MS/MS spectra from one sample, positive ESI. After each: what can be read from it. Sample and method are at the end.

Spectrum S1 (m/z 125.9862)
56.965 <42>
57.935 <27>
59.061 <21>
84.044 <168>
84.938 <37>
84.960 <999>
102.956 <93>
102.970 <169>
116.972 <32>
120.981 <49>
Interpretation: Likely calcium adduct ion: CaC3H4NO2+. (p = 0.65). Retention 7.6 min.

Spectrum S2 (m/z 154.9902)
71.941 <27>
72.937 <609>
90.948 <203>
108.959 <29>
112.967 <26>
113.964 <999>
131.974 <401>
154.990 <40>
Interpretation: Likely inorganic or metal-containing ion. (p = 0.80). Retention 7.6 min.

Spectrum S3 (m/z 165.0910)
67.055 <64> [C5H7+]
72.938 <12>
81.070 <31> [C6H9+]
83.061 <36>
83.930 <12>
91.054 <10>
107.061 <38>
109.101 <109> [C8H13+]
115.964 <63>
116.972 <12>
119.086 <55> [C9H11+]
122.073 <33> [C8H10O+•]
124.087 <55>
133.975 <11>
137.096 <311> [C9H13O+]
142.967 <206>
148.087 <70>
165.091 <999> [precursor]
Interpretation: Ion C10H13O2+, likely [M+H]+ of C10H12O2; structure open. (p = 0.72). Retention 7.7 min.
Candidates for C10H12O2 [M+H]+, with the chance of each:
  Duroquinone, CC1=C(C)C(=O)C(C)=C(C)C1=O, p=0.62
  CC1=C2CCC(C)C=C2OC1=O, p=0.04
  none of these, p=0.34

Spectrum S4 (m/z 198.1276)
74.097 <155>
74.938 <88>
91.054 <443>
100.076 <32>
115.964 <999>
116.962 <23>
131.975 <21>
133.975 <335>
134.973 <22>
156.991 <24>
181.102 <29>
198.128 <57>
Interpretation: Composition C14H16N+; not identified further. Some main peaks are unassigned, so the spectrum may be mixed. Retention 7.7 min.

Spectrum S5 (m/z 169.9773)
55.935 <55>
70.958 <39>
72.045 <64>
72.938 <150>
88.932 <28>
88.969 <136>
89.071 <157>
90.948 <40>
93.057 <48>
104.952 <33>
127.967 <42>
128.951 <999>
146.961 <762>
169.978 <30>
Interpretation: Likely inorganic or metal-containing ion. (p = 0.80). Retention 7.8 min.

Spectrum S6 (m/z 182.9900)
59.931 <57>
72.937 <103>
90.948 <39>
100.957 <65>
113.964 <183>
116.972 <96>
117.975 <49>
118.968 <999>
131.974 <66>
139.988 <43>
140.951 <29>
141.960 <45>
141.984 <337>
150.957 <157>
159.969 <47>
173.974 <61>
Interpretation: Likely inorganic or metal-containing ion. (p = 0.80). Retention 7.8 min.

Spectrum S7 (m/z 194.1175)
58.066 <176> [C3H8N+]
71.941 <17>
71.952 <29>
107.049 <32> [C7H7O+]
111.969 <95>
112.967 <66>
129.979 <44>
130.967 <23>
130.978 <16>
135.044 <637> [C8H7O2+]
136.047 <17>
148.977 <42>
194.118 <999> [precursor]
Interpretation: Ion C11H16NO2+, likely [M]+ of C11H16NO2; structure open. (p = 0.75). Retention 7.9 min.
Candidates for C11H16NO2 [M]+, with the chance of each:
  (4-carboxyphenyl)methyl-trimethylazanium, C[N+](C)(C)Cc1ccc(C(=O)O)cc1, p=0.53
  none of these, p=0.47

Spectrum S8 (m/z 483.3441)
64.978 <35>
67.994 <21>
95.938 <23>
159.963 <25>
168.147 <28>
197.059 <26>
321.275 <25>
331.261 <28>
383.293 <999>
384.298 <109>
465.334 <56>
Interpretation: Unassigned. Retention 7.9 min.

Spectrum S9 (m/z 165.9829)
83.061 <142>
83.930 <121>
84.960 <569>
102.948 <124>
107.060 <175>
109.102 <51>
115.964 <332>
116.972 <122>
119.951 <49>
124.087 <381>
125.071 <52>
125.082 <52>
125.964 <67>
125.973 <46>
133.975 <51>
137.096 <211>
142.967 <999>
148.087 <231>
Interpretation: Likely inorganic or metal-containing ion. (p = 0.80). Retention 7.9 min.

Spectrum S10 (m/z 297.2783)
55.055 <406> [C4H7+]
57.070 <616> [C4H9+]
67.055 <319> [C5H7+]
69.070 <999> [C5H9+]
71.086 <526> [C5H11+]
81.070 <756> [C6H9+]
83.086 <772> [C6H11+]
93.070 <423> [C7H9+]
95.086 <709> [C7H11+]
97.101 <773> [C7H13+]
107.086 <402> [C8H11+]
109.102 <455> [C8H13+]
111.117 <408> [C8H15+]
121.101 <768> [C9H13+]
135.117 <670> [C10H15+]
149.133 <530> [C11H17+]
247.242 <629> [C18H31+]
265.253 <606> [C18H33O+]
Interpretation: A weak lead: FA 18:1 methyl ester, C19H36O2, [M+H]+. (p = 0.65). Retention 7.9 min.

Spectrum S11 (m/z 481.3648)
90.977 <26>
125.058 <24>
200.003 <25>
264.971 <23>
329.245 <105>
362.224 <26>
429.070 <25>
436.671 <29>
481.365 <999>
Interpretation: Tentative composition C30H50NaO3+. A better scan would help confirm this. Retention 8.0 min.

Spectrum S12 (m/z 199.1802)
57.035 <29>
64.978 <32>
74.097 <846> [C4H12N+]
76.934 <61>
87.031 <33>
90.977 <999>
91.054 <659> [C7H7+]
92.058 <50>
100.076 <243> [C5H10NO+]
102.092 <53> [C5H12NO+]
115.965 <66>
117.960 <658>
119.880 <40>
134.973 <56>
135.970 <247>
158.154 <271> [C9H20NO+]
199.180 <359> [precursor]
Interpretation: Tentative composition C11H23N2O+. Likely class: Organic carbonic acids and derivatives. (p = 0.61). Retention 8.0 min.
Candidates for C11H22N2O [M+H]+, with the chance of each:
  3-cyclohexyl-1,1-diethylurea, CCN(CC)C(=O)NC1CCCCC1, p=0.49
  none of these, p=0.51

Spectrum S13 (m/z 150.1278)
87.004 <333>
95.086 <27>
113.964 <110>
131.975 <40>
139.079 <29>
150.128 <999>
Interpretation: Tentative composition C10H16N+. Retention 8.0 min.

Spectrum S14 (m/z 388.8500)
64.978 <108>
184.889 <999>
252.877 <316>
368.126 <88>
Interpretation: Likely inorganic or metal-containing ion. A better scan would help confirm this. (p = 0.73). Retention 8.0 min.

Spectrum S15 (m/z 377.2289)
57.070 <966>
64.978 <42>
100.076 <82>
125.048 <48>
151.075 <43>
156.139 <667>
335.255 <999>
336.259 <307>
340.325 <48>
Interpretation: Small ions: 156.139 C9H18NO+, 100.076 C5H10NO+, 57.070 C4H9+. Retention 8.1 min.

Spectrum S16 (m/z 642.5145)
52.010 <53>
57.070 <163> [C4H9+]
71.086 <152> [C5H11+]
85.101 <143> [C6H13+]
89.060 <999> [C4H9O2+]
133.086 <427> [C6H13O3+]
146.923 <78>
177.113 <106> [C8H17O4+]
592.304 <100>
Interpretation: Tentatively CCCCCCCCCCCCCCCOCCOCCOCCOCCOCCOCCOCCOCCOCCO or a related isomer (C33H68O10, [M+NH4]+). Likely class: Organooxygen compounds. (p = 0.58). Retention 8.2 min.
Candidates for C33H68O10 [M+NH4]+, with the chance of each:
  CCCCCCCCCCCCCCCOCCOCCOCCOCCOCCOCCOCCOCCOCCO, p=0.58
  none of these, p=0.42

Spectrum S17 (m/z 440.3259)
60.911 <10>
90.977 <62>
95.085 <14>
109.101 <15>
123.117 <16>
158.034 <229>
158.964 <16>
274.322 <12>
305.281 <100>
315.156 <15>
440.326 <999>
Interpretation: Small ions: 123.117 C9H15+, 109.101 C8H13+, 95.085 C7H11+. Retention 8.2 min.

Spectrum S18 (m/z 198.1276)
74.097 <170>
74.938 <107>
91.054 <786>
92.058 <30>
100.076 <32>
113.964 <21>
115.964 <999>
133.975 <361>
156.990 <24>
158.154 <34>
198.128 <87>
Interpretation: Composition C14H16N+; not identified further. Some main peaks are unassigned, so the spectrum may be mixed. Retention 8.2 min.

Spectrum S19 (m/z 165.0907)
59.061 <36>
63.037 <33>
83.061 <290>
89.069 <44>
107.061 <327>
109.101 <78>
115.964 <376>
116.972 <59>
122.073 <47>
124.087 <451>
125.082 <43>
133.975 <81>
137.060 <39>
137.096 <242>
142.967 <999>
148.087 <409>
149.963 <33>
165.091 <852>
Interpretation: Ion C10H13O2+, likely [M+H]+ of C10H12O2; structure open. Some main peaks are unassigned, so the spectrum may be mixed. Retention 8.2 min.

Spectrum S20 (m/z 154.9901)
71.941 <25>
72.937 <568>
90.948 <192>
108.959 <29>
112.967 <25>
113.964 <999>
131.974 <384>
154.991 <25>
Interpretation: Likely inorganic or metal-containing ion. (p = 0.80). Retention 8.2 min.

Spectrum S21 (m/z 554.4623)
57.070 <98> [C4H9+]
64.978 <84>
71.086 <314> [C5H11+]
85.102 <141> [C6H13+]
89.060 <999>
92.981 <58> [CHO5+]
118.947 <56>
118.955 <64>
133.086 <548>
177.112 <146>
248.059 <65>
318.131 <65>
327.203 <87> [C14H31O8+]
493.563 <72>
Interpretation: Tentatively CCCCCCCCCCCCCCCOCCOCCOCCOCCOCCOCCOCCO or a related isomer (C29H60O8, [M+NH4]+). (p = 0.62). Retention 8.2 min.
Candidates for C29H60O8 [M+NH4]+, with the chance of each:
  CCCCCCCCCCCCCCCOCCOCCOCCOCCOCCOCCOCCO, p=0.62
  none of these, p=0.38

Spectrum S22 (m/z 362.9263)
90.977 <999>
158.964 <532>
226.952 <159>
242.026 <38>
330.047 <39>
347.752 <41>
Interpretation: Likely salt cluster ion: C5H5O10Na6+. (p = 0.94). Retention 8.2 min.

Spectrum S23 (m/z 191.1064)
107.086 <44> [C8H11+]
111.044 <44> [C6H7O2+]
135.080 <59> [C9H11O+]
145.101 <40> [C11H13+]
149.024 <152>
163.112 <123> [C11H15O+]
173.096 <107> [C12H13O+]
176.082 <48> [C11H12O2+•]
191.107 <999> [precursor]
Interpretation: Ion C12H15O2+, likely [M+H]+ of C12H14O2; structure open. (p = 0.79). Retention 8.2 min.

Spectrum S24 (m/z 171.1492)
55.055 <20>
72.045 <569> [C3H6NO+]
72.937 <138>
83.086 <188> [C6H11+]
89.071 <693> [C3H9N2O+]
90.948 <19>
92.049 <20>
99.948 <24>
116.972 <30>
125.961 <36>
130.966 <41>
147.968 <39>
148.977 <152>
162.850 <19>
169.032 <22>
171.149 <999> [precursor]
Interpretation: Tentatively 3-Cyclohexyl-1,1-dimethylurea, CN(C)C(=O)NC1CCCCC1 (C9H18N2O, [M+H]+). (p = 0.59). Retention 8.2 min.
Candidates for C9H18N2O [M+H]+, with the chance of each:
  3-Cyclohexyl-1,1-dimethylurea, CN(C)C(=O)NC1CCCCC1, p=0.59
  none of these, p=0.41

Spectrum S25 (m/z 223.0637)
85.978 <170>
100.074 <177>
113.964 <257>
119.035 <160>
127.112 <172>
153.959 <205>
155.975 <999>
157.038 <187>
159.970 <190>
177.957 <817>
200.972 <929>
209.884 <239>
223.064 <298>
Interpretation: Likely inorganic or metal-containing ion. (p = 0.80). Retention 8.3 min.

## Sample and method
Organism: Rattus norvegicus
Acquired on: Q Exactive
Preparation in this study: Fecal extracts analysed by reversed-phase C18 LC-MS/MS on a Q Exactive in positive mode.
Setting: normal light-dark cycle
Treatment: control diet
Material: feces
Title: ONR Primary - Rat - fecal
Keywords: ONR, Stool, metabolomics, sleep, GNPS
